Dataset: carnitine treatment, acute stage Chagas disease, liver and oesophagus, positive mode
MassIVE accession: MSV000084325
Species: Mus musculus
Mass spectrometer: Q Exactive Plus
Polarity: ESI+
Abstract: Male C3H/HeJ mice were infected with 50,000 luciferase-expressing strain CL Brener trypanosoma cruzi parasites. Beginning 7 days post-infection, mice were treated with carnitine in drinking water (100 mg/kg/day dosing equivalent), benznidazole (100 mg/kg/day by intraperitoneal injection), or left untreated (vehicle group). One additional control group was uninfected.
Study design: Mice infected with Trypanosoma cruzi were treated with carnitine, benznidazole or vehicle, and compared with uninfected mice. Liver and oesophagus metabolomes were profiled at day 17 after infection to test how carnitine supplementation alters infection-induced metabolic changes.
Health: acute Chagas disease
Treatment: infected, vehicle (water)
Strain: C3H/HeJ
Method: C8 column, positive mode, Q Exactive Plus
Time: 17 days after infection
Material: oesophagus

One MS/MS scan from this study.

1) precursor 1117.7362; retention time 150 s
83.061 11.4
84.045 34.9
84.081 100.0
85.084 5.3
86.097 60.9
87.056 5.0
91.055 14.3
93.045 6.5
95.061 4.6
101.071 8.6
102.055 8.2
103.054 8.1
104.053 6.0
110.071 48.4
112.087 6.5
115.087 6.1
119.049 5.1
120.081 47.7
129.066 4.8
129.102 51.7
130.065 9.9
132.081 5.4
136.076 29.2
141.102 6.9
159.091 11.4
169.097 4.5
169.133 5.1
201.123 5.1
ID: Fragments with one fitting formula: 159.091 C10H11N2+, 132.081 C9H10N+, 130.065 C9H8N+, 120.081 C8H10N+, 115.087 C5H11N2O+, 112.087 C5H10N3+, 110.071 C5H8N3+, 103.054 C8H7+, 102.055 C4H8NO2+, 101.071 C4H9N2O+, 93.045 C5H5N2+, 91.055 C7H7+, 86.097 C5H12N+, 84.081 C5H10N+, 84.045 C4H6NO+, 83.061 C4H7N2+.
